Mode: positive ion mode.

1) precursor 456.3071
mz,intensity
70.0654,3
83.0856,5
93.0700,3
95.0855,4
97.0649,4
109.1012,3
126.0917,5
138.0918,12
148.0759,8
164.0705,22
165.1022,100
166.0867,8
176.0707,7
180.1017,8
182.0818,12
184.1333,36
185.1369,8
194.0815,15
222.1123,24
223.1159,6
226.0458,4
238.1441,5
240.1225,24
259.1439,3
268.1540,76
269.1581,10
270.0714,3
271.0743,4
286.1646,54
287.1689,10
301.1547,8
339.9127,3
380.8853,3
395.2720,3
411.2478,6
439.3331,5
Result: Low-mass fragments fit 166.0867 C9H12NO2+, 165.1022 C9H13N2O+, 138.0918 C8H12NO+, 126.0917 C7H12NO+. Formula candidates: C23H42N3O6+ (90% of fragment height). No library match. Retention 208 s.

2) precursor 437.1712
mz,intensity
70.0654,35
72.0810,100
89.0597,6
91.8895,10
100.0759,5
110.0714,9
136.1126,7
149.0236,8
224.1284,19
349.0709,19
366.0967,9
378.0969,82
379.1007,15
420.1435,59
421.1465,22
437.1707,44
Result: Tentative composition C24H25N2O6+. Confidence 0.82. Retention 186 s.
Annotated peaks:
70.0654 C4H8N+
72.0810 C4H10N+
100.0759 C5H10NO+
136.1126 C9H14N+
149.0236 C8H5O3+
224.1284 C12H18NO3+
349.0709 C20H13O6+ loss of C4H12N2
366.0967 C20H16NO6+ loss of C4H9N
378.0969 C21H16NO6+ loss of C3H9N
420.1435 C24H22NO6+ loss of NH3
437.1707 C24H25N2O6+ (precursor)

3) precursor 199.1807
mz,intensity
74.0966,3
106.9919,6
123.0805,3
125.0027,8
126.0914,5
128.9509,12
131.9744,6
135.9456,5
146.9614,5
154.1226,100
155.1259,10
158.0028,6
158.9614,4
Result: Tentative composition C11H23N2O+. Another ion of the same compound would help confirm this. Confidence 0.56. Retention 188 s.
Annotated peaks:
126.0914 C7H12NO+ loss of C4H11N
154.1226 C9H16NO+ loss of C2H7N

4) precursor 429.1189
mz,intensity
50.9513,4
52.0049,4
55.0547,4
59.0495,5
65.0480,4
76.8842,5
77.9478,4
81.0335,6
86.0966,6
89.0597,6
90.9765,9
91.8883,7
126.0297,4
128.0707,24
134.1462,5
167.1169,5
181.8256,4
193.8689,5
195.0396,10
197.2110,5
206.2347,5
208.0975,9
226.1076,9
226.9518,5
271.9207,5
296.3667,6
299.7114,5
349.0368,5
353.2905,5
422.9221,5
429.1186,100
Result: The ion is C20H23ClN2NaO5+. Another ion of the same compound would help confirm this. Retention 208 s.

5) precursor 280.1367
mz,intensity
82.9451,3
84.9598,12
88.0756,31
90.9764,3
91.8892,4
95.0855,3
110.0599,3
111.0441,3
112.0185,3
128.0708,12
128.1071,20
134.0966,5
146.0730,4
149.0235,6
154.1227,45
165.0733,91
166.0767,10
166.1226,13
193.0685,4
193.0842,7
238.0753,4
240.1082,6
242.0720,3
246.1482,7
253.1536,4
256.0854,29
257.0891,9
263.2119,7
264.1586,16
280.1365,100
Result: [M+H]+ of C15H21NO2S, probably 2-Methyl-4'-(methylthio)-2-morpholinopropiophenone, CSc1ccc(C(=O)C(C)(C)N2CCOCC2)cc1. Confidence 0.83. Retention 187 s.
Annotated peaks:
88.0756 C4H10NO+ from *N1CCOCC1
128.0708 C6H10NO2+
128.1071 C7H14NO+ from *C(C)(C)N1CCOCC1
134.0966 C9H12N+
154.1227 C9H16NO+
165.0733 C10H13S+
166.1226 C10H16NO+
193.0685 C11H13OS+ from *C(C)(C)C(=O)c1ccc(SC)cc1
246.1482 C15H20NO2+ loss of H2S
280.1365 C15H22NO2S+ (precursor)
Candidates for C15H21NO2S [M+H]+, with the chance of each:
2-Methyl-4'-(methylthio)-2-morpholinopropiophenone, CSc1ccc(C(=O)C(C)(C)N2CCOCC2)cc1 (0.83)
none of these (0.17)

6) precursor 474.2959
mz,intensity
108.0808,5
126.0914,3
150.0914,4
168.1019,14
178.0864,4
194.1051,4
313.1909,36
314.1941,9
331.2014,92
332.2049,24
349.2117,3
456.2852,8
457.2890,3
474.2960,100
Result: Formula candidates: C26H40N3O5+ (82% of fragment height). If right, neutral C26H39N3O5, [M+H]+. If C26H40N3O5+: assigned ions: 456.2852 C26H38N3O4+, 331.2014 C19H27N2O3+, 313.1909 C19H25N2O2+, 168.1019 C9H14NO2+, 150.0914 C9H12NO+, 108.0808 C7H10N+. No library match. Retention 204 s.

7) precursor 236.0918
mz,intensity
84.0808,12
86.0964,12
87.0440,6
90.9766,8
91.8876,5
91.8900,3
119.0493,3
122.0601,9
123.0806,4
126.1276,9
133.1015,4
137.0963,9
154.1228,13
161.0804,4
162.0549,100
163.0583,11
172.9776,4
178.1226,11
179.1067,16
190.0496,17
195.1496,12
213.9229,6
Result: C12H14NO4+; most likely C12H13NO4 as [M+H]+. No structure assigned. Confidence 0.83. Retention 185 s.
Annotated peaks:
84.0808 C5H10N+
87.0440 C4H7O2+
122.0601 C7H8NO+
123.0806 C8H11O+
133.1015 C10H13+
137.0963 C9H13O+ loss of C3HNO3
162.0549 C9H8NO2+ loss of C3H6O2
190.0496 C10H8NO3+ loss of C2H6O

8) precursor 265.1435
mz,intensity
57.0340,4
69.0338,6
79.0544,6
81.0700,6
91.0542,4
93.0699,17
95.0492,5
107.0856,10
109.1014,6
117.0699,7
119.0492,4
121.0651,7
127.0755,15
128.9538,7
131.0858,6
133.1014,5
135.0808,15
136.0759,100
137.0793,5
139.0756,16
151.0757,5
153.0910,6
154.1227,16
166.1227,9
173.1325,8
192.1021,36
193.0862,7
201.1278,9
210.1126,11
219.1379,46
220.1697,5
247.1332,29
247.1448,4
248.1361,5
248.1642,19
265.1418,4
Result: The ion is C15H21O4+. Some main peaks are unassigned, so the spectrum may be mixed. Retention 185 s.

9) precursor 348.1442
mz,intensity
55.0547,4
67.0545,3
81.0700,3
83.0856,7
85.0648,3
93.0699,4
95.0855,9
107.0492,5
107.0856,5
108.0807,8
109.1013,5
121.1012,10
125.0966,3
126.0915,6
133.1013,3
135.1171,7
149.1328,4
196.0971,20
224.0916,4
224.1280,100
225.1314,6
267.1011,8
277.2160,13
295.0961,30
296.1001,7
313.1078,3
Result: Tentative composition C18H22NO6+. Confidence 0.82. Retention 193 s.
Annotated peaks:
55.0547 C4H7+
83.0856 C6H11+
93.0699 C7H9+
95.0855 C7H11+
107.0492 C7H7O+
107.0856 C8H11+
108.0807 C7H10N+
109.1013 C8H13+
121.1012 C9H13+
126.0915 C7H12NO+
135.1171 C10H15+
196.0971 C10H14NO3+
224.1280 C12H18NO3+
267.1011 C17H15O3+ loss of CH7NO3
295.0961 C18H15O4+ loss of 2 H2O + NH3

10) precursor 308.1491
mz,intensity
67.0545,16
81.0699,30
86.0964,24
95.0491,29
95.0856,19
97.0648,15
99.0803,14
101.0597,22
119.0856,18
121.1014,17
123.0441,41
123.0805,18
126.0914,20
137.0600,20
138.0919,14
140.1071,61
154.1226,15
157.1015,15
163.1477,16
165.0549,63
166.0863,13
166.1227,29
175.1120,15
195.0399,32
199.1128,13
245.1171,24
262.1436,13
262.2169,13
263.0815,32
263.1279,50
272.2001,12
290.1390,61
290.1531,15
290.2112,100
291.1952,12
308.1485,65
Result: The ion is C16H22NO5+. Confidence 0.98. Retention 208 s.
Annotated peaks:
67.0545 C5H7+
81.0699 C6H9+
86.0964 C5H12N+
95.0491 C6H7O+
95.0856 C7H11+
97.0648 C6H9O+
99.0803 C6H11O+
101.0597 C5H9O2+
119.0856 C9H11+
121.1014 C9H13+
123.0441 C7H7O2+
123.0805 C8H11O+
126.0914 C7H12NO+
137.0600 C8H9O2+
138.0919 C8H12NO+
140.1071 C8H14NO+
154.1226 C9H16NO+
157.1015 C12H13+
163.1477 C12H19+
165.0549 C9H9O3+
166.0863 C9H12NO2+
166.1227 C10H16NO+
175.1120 C12H15O+
245.1171 C15H17O3+ loss of CH5NO2
262.1436 C15H20NO3+ loss of CH2O2
263.1279 C15H19O4+ loss of CH3NO
290.1390 C16H20NO4+ loss of H2O
308.1485 C16H22NO5+ (precursor)

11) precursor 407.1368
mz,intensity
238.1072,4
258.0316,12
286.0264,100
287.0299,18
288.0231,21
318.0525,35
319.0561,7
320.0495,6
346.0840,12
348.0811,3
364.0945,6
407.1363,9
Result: C20H23ClN2O5, seen as [M+H]+; assigned to Amlodipine metabolite M9, CCOC(=O)c1c(COCCN)nc(C)c(C(=O)OC)c1-c1ccccc1Cl. Some main peaks are unassigned, so the spectrum may be mixed. Retention 208 s.

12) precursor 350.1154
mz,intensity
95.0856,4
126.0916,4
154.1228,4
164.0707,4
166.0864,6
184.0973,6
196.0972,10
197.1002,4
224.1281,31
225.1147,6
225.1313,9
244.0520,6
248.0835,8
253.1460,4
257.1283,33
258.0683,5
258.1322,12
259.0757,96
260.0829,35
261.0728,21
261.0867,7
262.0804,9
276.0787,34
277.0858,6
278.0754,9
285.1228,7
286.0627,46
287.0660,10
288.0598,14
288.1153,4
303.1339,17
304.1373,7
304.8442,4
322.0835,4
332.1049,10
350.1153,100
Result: Tentative composition C18H21ClNO4+. Confidence 0.59. Retention 207 s.
Annotated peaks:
126.0916 C7H12NO+
164.0707 C9H10NO2+
166.0864 C9H12NO2+
184.0973 C9H14NO3+
196.0972 C10H14NO3+
224.1281 C12H18NO3+
244.0520 C14H11ClNO+
248.0835 C14H15ClNO+
258.0683 C15H13ClNO+ loss of C3H8O3
259.0757 C15H14ClNO+•
260.0829 C15H15ClNO+ loss of C3H6O3
276.0787 C15H15ClNO2+ loss of C3H6O2
286.0627 C16H13ClNO2+ loss of C2H8O2
288.1153 C17H19ClNO+ loss of CH2O3
322.0835 C16H17ClNO4+ loss of C2H4
332.1049 C18H19ClNO3+ loss of H2O
350.1153 C18H21ClNO4+ (precursor)

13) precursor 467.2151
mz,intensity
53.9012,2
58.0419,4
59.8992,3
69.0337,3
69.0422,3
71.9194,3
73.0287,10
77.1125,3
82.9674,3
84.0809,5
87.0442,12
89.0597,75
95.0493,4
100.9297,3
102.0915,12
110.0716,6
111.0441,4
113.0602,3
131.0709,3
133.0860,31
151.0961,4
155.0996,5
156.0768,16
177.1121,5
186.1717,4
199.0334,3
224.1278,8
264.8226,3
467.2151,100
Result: Tentatively JBIR-94, COc1cc(CCC(=O)NCCCCNC(=O)CCc2ccc(O)c(OC)c2)ccc1O (C24H32N2O6, [M+Na]+). Likely class: Phenols. Another ion of the same compound would help confirm this. Confidence 0.64. Retention 187 s.
Annotated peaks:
73.0287 C3H5O2+
84.0809 C5H10N+
87.0442 C4H7O2+
95.0493 C6H7O+
102.0915 C5H12NO+
111.0441 C6H7O2+
113.0602 C6H9O2+
131.0709 C6H11O3+
151.0961 C6H15O4+
199.0334 C5H8N2NaO5+
224.1278 C12H18NO3+
467.2151 C24H32N2NaO6+ (precursor)

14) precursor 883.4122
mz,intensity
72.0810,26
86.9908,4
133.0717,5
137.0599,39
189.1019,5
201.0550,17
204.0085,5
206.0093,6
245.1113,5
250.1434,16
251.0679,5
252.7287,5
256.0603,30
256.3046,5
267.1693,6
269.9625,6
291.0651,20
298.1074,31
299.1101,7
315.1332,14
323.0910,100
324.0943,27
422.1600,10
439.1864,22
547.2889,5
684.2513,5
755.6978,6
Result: Low-mass fragments fit 137.0599 C8H9O2+, 72.0810 C4H10N+. No confident formula. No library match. Retention 211 s.

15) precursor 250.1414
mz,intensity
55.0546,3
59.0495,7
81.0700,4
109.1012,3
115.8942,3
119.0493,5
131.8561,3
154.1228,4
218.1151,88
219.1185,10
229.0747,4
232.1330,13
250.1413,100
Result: Tentative composition C12H21NNaO3+. Confidence 0.77. Retention 196 s.
Annotated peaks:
59.0495 C3H7O+
119.0493 C8H7O+
154.1228 C9H16NO+ loss of C3H5NaO2
218.1151 C11H17NNaO2+ loss of CH4O
250.1413 C12H21NNaO3+ (precursor)

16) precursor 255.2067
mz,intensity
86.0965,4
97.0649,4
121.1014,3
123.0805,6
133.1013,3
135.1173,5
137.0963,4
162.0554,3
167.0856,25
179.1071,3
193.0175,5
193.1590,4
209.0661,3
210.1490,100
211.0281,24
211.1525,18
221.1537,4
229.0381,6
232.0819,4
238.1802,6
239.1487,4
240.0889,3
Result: Tentative composition C14H27N2O2+. Confidence 0.77. Retention 208 s.
Annotated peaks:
86.0965 C5H12N+
123.0805 C8H11O+
135.1173 C10H15+
137.0963 C9H13O+
193.1590 C13H21O+ loss of CH6N2O
210.1490 C12H20NO2+ loss of C2H7N
238.1802 C14H24NO2+ loss of NH3

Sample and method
Source: Homo sapiens
Acquired on: Q Exactive
This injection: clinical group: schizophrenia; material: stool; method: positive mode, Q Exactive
Title: Schizophrenia and aging study
